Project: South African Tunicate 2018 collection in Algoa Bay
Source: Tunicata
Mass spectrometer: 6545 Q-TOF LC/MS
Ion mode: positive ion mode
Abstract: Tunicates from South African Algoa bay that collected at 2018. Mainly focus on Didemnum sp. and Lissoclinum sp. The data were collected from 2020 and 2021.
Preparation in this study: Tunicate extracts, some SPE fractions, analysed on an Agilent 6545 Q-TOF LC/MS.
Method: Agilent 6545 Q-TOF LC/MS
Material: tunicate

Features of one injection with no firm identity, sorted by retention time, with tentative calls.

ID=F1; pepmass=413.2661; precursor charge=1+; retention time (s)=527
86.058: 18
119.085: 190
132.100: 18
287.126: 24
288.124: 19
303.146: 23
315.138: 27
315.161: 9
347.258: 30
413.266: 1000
Tentative composition C24H38NaO4+. Confidence 0.70.
Assigned peaks: m/z 119.085 C9H11+; m/z 287.126 C15H20NaO4+; m/z 347.258 C22H35O3+ (C2H3NaO lost); m/z 413.266 precursor

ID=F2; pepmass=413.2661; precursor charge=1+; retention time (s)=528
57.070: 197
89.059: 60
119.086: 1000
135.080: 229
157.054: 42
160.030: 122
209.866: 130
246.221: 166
Tentative composition C24H38NaO4+. Confidence 0.52.
Assigned peaks: m/z 57.070 C4H9+; m/z 119.086 C9H11+; m/z 135.080 C9H11O+
Ranked candidates for C24H38O4 [M+Na]+: Acetoxy-[10]-gingerol, CCCCCCCCCC(CC(=O)CCc1ccc(C)c(OC)c1)OC(C)=O, p=0.14; something else, p=0.86

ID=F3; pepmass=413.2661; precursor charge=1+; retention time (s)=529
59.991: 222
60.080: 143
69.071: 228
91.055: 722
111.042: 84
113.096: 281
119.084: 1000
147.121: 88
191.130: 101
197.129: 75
Tentative composition C24H38NaO4+.

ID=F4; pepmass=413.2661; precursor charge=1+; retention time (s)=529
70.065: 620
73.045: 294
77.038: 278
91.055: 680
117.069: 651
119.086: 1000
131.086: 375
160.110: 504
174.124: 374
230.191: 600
Fragments with one fitting formula: 119.086 C9H11+, 117.069 C9H9+, 91.055 C7H7+, 70.065 C4H8N+. Commonly read as 91.055 (benzyl or tropylium), 70.065 (proline immonium), though other structures fit.

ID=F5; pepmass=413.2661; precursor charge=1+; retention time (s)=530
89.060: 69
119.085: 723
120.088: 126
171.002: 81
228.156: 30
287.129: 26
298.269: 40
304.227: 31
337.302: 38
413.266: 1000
Tentative composition C24H38NaO4+. This scan alone may not settle the call. Confidence 0.83.
Assigned peaks: m/z 119.085 C9H11+; m/z 413.266 precursor

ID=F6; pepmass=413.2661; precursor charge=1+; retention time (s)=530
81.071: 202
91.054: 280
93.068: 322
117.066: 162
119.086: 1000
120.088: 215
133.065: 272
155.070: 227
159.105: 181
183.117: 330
Tentative composition C24H38NaO4+. Confidence 0.81.
Assigned peaks: m/z 81.071 C6H9+; m/z 91.054 C7H7+; m/z 119.086 C9H11+; m/z 133.065 C9H9O+; m/z 155.070 C8H11O3+; m/z 183.117 C14H15+

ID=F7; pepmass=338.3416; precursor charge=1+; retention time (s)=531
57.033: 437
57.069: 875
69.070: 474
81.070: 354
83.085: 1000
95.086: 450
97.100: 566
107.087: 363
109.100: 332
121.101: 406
Likely the lipid FA 22:1 amide (C22H43NO, [M+H]+). Confidence 0.87.
Assigned peaks: m/z 57.033 C3H5O+; m/z 57.069 C4H9+; m/z 69.070 C5H9+; m/z 81.070 C6H9+; m/z 83.085 C6H11+; m/z 95.086 C7H11+; m/z 97.100 C7H13+; m/z 109.100 C8H13+; m/z 121.101 C9H13+

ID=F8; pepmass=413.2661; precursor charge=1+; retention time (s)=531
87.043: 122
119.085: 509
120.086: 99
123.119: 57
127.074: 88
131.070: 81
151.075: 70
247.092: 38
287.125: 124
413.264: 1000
Tentative composition C24H38NaO4+. This scan alone may not settle the call. Confidence 0.74.
Assigned peaks: m/z 87.043 C4H7O2+; m/z 119.085 C9H11+; m/z 131.070 C6H11O3+; m/z 151.075 C9H11O2+; m/z 287.125 C15H20NaO4+; m/z 413.264 precursor

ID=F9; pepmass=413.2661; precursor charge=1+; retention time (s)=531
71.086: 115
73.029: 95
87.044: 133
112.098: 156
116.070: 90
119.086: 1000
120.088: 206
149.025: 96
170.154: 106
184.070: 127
Tentative composition C24H38NaO4+. This scan alone may not settle the call. Confidence 0.83.
Assigned peaks: m/z 71.086 C5H11+; m/z 73.029 C3H5O2+; m/z 87.044 C4H7O2+; m/z 119.086 C9H11+

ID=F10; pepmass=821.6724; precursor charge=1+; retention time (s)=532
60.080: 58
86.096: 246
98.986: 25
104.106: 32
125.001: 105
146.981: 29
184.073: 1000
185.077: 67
Tentative composition C45H94N2O8P+. Confidence 0.79.
Assigned peaks: m/z 60.080 C3H10N+; m/z 86.096 C5H12N+; m/z 125.001 C2H6O4P+

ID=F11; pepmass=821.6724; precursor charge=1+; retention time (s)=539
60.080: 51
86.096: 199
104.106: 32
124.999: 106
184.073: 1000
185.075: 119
Tentative composition C45H94N2O8P+. Confidence 0.79.
Assigned peaks: m/z 60.080 C3H10N+; m/z 86.096 C5H12N+

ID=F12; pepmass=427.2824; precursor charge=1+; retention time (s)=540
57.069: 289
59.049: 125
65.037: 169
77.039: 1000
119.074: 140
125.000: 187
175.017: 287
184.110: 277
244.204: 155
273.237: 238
Likely formula C25H40O4 ([M+Na]+, ion C25H40NaO4+). This ion alone may not settle the call. Confidence 0.79.
Assigned peaks: m/z 59.049 C3H7O+; m/z 77.039 C6H5+

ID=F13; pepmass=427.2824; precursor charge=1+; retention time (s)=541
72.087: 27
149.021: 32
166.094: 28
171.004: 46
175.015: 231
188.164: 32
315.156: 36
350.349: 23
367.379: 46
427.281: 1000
Tentative composition C25H40NaO4+. Confidence 0.53.
Assigned peaks: m/z 149.021 C6H6NaO3+; m/z 315.156 C17H24NaO4+; m/z 427.281 precursor
Ranked candidates for C25H40O4 [M+Na]+: CC(C)CCCCCCOC(=O)c1ccccc1C(=O)OCCCCCC(C)C, p=0.14; 2-O-(7-methyloctyl) 1-O-octyl benzene-1,2-dicarboxylate, CCCCCCCCOC(=O)c1ccccc1C(=O)OCCCCCCC(C)C, p=0.03; CCCCC(CC)COC(=O)c1ccccc1C(=O)OCCCCCCC(C)C, p=0.03; something else, p=0.80

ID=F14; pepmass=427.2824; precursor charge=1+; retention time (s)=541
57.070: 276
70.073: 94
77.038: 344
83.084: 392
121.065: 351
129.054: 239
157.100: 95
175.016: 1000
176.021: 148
Tentative composition C25H40NaO4+. This ion alone may not settle the call.

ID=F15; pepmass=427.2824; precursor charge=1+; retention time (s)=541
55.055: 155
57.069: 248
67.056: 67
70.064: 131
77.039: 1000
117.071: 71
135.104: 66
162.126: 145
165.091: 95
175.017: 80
Fragments with one fitting formula: 77.039 C6H5+, 70.064 C4H8N+, 57.069 C4H9+, 55.055 C4H7+.

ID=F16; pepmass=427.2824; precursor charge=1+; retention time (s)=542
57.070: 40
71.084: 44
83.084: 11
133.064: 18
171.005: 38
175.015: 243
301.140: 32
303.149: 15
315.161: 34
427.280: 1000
Tentative composition C25H40NaO4+. This ion alone may not settle the call. Confidence 0.72.
Assigned peaks: m/z 57.070 C4H9+; m/z 301.140 C16H22NaO4+; m/z 427.280 precursor

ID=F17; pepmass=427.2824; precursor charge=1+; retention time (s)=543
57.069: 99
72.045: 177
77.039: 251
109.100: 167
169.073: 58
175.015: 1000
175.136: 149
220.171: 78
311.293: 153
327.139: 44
Likely formula C25H40O4 ([M+Na]+, ion C25H40NaO4+). This ion alone may not settle the call. Confidence 0.83.
Assigned peaks: m/z 57.069 C4H9+; m/z 77.039 C6H5+; m/z 109.100 C8H13+

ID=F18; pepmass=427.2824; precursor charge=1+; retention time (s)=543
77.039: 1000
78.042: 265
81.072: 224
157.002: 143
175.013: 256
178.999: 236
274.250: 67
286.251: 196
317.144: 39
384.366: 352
Tentative composition C25H40NaO4+. This ion alone may not settle the call. Much of the strong signal is not assigned to this ion.

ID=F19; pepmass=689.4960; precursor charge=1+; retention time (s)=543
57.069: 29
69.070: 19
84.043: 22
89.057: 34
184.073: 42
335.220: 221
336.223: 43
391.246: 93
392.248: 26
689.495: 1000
Likely formula C39H70O8 ([M+Na]+, ion C39H70NaO8+). Confidence 0.78.
Assigned peaks: m/z 57.069 C4H9+; m/z 69.070 C5H9+; m/z 689.495 precursor

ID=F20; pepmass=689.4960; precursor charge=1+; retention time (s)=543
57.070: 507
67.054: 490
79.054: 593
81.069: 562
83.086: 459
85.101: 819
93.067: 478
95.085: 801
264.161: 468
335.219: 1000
Likely formula C39H70O8 ([M+Na]+, ion C39H70NaO8+). This scan alone may not settle the call. Confidence 0.77.
Assigned peaks: m/z 57.070 C4H9+; m/z 67.054 C5H7+; m/z 79.054 C6H7+; m/z 83.086 C6H11+; m/z 85.101 C6H13+; m/z 95.085 C7H11+; m/z 335.219 C18H32NaO4+

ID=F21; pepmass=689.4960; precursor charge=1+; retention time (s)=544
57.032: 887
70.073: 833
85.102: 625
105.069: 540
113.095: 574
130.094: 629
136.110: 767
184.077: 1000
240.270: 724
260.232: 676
Fragments with one fitting formula: 105.069 C8H9+.

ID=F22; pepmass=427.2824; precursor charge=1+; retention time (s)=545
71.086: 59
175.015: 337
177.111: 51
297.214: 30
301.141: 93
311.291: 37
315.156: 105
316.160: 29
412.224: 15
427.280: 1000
Likely formula C25H40O4 ([M+Na]+, ion C25H40NaO4+). This ion alone may not settle the call. Confidence 0.83.
Assigned peaks: m/z 71.086 C5H11+; m/z 301.141 C16H22NaO4+; m/z 315.156 C17H24NaO4+; m/z 427.280 precursor

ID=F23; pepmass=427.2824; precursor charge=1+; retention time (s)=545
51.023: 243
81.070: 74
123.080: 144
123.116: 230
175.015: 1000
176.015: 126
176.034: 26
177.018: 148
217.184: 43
Tentative composition C25H40NaO4+. This ion alone may not settle the call. Confidence 0.83.
Assigned peaks: m/z 51.023 C4H3+; m/z 81.070 C6H9+; m/z 123.080 C8H11O+; m/z 123.116 C9H15+

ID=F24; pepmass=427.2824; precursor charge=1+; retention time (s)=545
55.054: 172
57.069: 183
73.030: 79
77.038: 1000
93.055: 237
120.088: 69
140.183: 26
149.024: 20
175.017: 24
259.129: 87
Likely formula C25H40O4 ([M+Na]+, ion C25H40NaO4+). This ion alone may not settle the call. Confidence 0.83.
Assigned peaks: m/z 55.054 C4H7+; m/z 77.038 C6H5+; m/z 93.055 C3H9O3+; m/z 259.129 C14H20NaO3+

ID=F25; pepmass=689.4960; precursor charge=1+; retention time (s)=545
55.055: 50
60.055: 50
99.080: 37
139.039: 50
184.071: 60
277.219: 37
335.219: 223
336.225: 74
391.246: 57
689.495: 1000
Likely formula C39H70O8 ([M+Na]+, ion C39H70NaO8+). This scan alone may not settle the call. Confidence 0.77.
Assigned peaks: m/z 55.055 C4H7+; m/z 99.080 C6H11O+; m/z 139.039 C7H7O3+; m/z 335.219 C18H32NaO4+; m/z 689.495 precursor

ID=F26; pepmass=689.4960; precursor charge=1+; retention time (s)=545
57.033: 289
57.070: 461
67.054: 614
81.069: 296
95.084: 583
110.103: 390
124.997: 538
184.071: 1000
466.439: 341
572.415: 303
Fragments with one fitting formula: 67.054 C5H7+, 57.070 C4H9+, 57.033 C3H5O+.

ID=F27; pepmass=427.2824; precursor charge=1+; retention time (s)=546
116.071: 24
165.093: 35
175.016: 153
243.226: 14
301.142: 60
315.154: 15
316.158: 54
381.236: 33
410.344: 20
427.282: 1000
Tentative composition C25H40NaO4+. Likely class: Benzene and substituted derivatives. Confidence 0.50.
Assigned peaks: m/z 301.142 C16H22NaO4+; m/z 427.282 precursor
Ranked candidates for C25H40O4 [M+Na]+: 1-O-nonyl 2-O-octan-3-yl benzene-1,2-dicarboxylate, CCCCCCCCCOC(=O)c1ccccc1C(=O)OC(CC)CCCCC, p=0.13; 2-O-(6-methylheptyl) 1-O-nonyl benzene-1,2-dicarboxylate, CCCCCCCCCOC(=O)c1ccccc1C(=O)OCCCCCC(C)C, p=0.05; 2-O-(7-methyloctyl) 1-O-octyl benzene-1,2-dicarboxylate, CCCCCCCCOC(=O)c1ccccc1C(=O)OCCCCCCC(C)C, p=0.05; CC(C)CCCCCCOC(=O)c1ccccc1C(=O)OCCCCCC(C)C, p=0.05; something else, p=0.72

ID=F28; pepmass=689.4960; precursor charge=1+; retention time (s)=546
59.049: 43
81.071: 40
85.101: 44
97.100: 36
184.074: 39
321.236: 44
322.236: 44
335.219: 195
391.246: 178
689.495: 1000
Tentative composition C39H70NaO8+. Confidence 0.60.
Assigned peaks: m/z 59.049 C3H7O+; m/z 81.071 C6H9+; m/z 85.101 C6H13+; m/z 97.100 C7H13+; m/z 335.219 C18H32NaO4+; m/z 689.495 precursor

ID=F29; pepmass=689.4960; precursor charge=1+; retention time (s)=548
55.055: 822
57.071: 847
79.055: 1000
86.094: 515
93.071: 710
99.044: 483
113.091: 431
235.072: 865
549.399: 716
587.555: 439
Likely formula C39H70O8 ([M+Na]+, ion C39H70NaO8+). This scan alone may not settle the call. Confidence 0.77.
Assigned peaks: m/z 55.055 C4H7+; m/z 57.071 C4H9+; m/z 79.055 C6H7+; m/z 99.044 C5H7O2+

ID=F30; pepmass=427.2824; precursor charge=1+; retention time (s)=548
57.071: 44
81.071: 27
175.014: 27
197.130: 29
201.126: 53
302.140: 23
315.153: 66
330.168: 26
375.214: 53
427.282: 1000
Ion formula C25H40NaO4+; adduct and structure open. This ion alone may not settle the call.

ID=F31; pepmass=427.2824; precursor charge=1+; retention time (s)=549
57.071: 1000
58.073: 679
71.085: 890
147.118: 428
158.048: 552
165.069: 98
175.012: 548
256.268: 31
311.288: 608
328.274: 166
Tentative composition C25H40NaO4+. This ion alone may not settle the call.

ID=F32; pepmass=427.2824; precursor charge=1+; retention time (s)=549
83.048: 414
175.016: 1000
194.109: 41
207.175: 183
Tentative composition C25H40NaO4+. This ion alone may not settle the call.

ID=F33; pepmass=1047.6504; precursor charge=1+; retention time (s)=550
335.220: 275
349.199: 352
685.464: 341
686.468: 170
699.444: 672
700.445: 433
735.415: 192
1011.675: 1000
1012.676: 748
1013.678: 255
Losses from the precursor: HCl to 1011.675.

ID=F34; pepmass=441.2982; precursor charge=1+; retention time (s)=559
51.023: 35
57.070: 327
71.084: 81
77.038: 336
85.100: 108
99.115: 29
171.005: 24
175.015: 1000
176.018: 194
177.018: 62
Likely formula C26H42O4 ([M+Na]+, ion C26H42NaO4+). Likely class: Benzene and substituted derivatives. This ion alone may not settle the call. Confidence 0.88.
Assigned peaks: m/z 57.070 C4H9+; m/z 77.038 C6H5+
